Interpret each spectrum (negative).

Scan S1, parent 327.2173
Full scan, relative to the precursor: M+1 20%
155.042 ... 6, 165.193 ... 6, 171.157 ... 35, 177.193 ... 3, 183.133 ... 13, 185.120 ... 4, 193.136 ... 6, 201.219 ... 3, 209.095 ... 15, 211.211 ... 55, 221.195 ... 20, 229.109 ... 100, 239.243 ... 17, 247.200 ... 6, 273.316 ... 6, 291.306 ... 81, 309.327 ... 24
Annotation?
Best ion formula, uncertain: C18H31O5-. Much of the strong signal is not assigned to this ion. It comes off at 3554 s. Energy setting: 35.

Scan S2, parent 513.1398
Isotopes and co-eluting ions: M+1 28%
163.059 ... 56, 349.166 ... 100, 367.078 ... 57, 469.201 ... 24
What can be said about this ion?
Composition C26H25O11-; not identified further. This scan alone may not settle the call. Much of the strong signal is not assigned to this ion. It comes off at 3549 s. Energy setting: 35.

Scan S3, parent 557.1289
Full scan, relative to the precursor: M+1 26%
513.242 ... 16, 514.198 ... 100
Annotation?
Best ion formula, uncertain: C27H25O13-. This scan alone may not settle the call. Much of the strong signal is not assigned to this ion. It comes off at 3553 s. Energy setting: 35.

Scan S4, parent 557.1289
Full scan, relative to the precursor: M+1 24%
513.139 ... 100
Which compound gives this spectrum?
C27H25O13-; most likely C27H26O13 as [M-H]-. No structure assigned. This scan alone may not settle the call. It comes off at 3561 s. Energy setting: 35.
Peaks:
  513.139 C26H25O11- loss of CO2

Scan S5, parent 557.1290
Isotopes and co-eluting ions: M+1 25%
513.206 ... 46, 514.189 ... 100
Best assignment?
Best ion formula, uncertain: C27H25O13-. This scan alone may not settle the call. Much of the strong signal is not assigned to this ion. It comes off at 3554 s. Energy setting: 35.

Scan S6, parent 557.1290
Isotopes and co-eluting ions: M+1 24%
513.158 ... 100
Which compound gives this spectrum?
Best ion formula, uncertain: C27H25O13-. This scan alone may not settle the call. Much of the strong signal is not assigned to this ion. It comes off at 3551 s. Energy setting: 35.

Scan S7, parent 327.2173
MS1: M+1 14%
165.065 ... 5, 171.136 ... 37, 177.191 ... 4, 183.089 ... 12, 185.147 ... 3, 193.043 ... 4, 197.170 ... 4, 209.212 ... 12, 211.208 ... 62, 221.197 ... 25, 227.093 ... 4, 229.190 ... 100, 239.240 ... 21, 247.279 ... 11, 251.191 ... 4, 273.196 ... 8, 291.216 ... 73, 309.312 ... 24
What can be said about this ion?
Best ion formula, uncertain: C18H31O5-. This scan alone may not settle the call. Much of the strong signal is not assigned to this ion. It comes off at 3555 s. Energy setting: 35.

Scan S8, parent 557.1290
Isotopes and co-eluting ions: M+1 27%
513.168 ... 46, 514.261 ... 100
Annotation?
Best ion formula, uncertain: C27H25O13-. This scan alone may not settle the call. Much of the strong signal is not assigned to this ion. It comes off at 3549 s. Energy setting: 35.

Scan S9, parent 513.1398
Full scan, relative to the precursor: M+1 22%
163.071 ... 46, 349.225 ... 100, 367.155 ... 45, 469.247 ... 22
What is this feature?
Composition C26H25O11-; not identified further. This scan alone may not settle the call. Much of the strong signal is not assigned to this ion. It comes off at 3547 s. Energy setting: 35.

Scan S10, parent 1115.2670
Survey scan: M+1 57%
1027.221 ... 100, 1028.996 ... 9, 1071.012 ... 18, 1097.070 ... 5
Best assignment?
Best ion formula, uncertain: C54H51O26-. This ion alone may not settle the call. It comes off at 3560 s. Energy setting: 35.

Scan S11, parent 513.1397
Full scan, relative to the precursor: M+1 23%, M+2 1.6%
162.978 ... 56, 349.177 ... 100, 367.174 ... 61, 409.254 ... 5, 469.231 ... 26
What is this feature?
Composition C26H25O11-; not identified further. This scan alone may not settle the call. Much of the strong signal is not assigned to this ion. It comes off at 3562 s. Energy setting: 35.

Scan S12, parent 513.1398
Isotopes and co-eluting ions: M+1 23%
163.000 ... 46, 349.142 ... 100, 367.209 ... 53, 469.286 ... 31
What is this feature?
Composition C26H25O11-; not identified further. This scan alone may not settle the call. Much of the strong signal is not assigned to this ion. It comes off at 3551 s. Energy setting: 35.

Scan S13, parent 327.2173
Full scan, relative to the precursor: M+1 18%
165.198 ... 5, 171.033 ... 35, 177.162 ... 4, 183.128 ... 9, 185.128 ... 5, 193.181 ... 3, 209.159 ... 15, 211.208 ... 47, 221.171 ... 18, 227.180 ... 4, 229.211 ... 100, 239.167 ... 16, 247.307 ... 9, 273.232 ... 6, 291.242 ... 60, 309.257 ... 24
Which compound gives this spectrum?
Best ion formula, uncertain: C18H31O5-. Much of the strong signal is not assigned to this ion. It comes off at 3560 s. Energy setting: 35.

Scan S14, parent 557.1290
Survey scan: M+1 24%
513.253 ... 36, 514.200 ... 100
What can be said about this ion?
Best ion formula, uncertain: C27H25O13-. This scan alone may not settle the call. Much of the strong signal is not assigned to this ion. It comes off at 3551 s. Energy setting: 35.

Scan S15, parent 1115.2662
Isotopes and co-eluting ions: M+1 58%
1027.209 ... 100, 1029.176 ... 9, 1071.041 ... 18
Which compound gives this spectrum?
Best ion formula, uncertain: C54H51O26-. This ion alone may not settle the call. It comes off at 3552 s. Energy setting: 35.

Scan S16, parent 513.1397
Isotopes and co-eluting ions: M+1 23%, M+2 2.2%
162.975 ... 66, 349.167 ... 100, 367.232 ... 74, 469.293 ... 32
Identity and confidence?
Composition C26H25O11-; not identified further. This scan alone may not settle the call. Much of the strong signal is not assigned to this ion. It comes off at 3560 s. Energy setting: 35.

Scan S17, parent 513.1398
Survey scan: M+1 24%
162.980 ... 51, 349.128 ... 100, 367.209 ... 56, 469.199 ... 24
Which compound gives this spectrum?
Composition C26H25O11-; not identified further. This scan alone may not settle the call. Much of the strong signal is not assigned to this ion. It comes off at 3553 s. Energy setting: 35.

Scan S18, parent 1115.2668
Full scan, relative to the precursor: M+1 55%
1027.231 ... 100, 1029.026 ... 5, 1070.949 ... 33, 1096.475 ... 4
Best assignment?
Best ion formula, uncertain: C54H51O26-. This ion alone may not settle the call. It comes off at 3548 s. Energy setting: 35.

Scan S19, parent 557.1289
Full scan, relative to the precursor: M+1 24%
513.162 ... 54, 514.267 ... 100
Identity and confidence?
Best ion formula, uncertain: C27H25O13-. This scan alone may not settle the call. Much of the strong signal is not assigned to this ion. It comes off at 3562 s. Energy setting: 35.

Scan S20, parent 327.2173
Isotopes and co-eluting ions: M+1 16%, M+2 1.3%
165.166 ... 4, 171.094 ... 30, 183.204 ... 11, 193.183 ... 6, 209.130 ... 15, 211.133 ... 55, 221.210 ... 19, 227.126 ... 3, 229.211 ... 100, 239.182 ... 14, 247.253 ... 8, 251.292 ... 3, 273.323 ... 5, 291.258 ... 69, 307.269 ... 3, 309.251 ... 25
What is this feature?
Best ion formula, uncertain: C18H31O5-. Much of the strong signal is not assigned to this ion. It comes off at 3558 s. Energy setting: 35.

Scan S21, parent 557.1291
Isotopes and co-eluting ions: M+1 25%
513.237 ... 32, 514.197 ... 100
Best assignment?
Best ion formula, uncertain: C27H25O13-. This scan alone may not settle the call. Much of the strong signal is not assigned to this ion. It comes off at 3547 s. Energy setting: 35.

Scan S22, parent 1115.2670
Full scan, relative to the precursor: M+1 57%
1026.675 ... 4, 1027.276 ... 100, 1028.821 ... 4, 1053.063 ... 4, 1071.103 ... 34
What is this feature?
Best ion formula, uncertain: C54H51O26-. This ion alone may not settle the call. It comes off at 3546 s. Energy setting: 35.

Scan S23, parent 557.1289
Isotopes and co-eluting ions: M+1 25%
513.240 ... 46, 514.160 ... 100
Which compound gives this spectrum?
Best ion formula, uncertain: C27H25O13-. This scan alone may not settle the call. Much of the strong signal is not assigned to this ion. It comes off at 3558 s. Energy setting: 35.

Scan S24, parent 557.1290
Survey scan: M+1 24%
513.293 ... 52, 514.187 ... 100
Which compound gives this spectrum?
Best ion formula, uncertain: C27H25O13-. This scan alone may not settle the call. Much of the strong signal is not assigned to this ion. It comes off at 3560 s. Energy setting: 35.

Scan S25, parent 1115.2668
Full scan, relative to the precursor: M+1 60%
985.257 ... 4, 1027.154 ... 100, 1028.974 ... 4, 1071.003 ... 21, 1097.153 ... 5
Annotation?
Best ion formula, uncertain: C54H51O26-. This ion alone may not settle the call. Much of the strong signal is not assigned to this ion. It comes off at 3550 s. Energy setting: 35.

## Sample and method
Listed for the study as a whole: Petroselinum crispum, blank sample
Acquired on: LTQ-FT (Thermo Fisher Scientific)
Run details: treatment: cultivation shelf grown; organism: Petroselinum crispum; cultivar: Paramount; tissue: shoot
Project: LC-MS analysis of parsley
Repository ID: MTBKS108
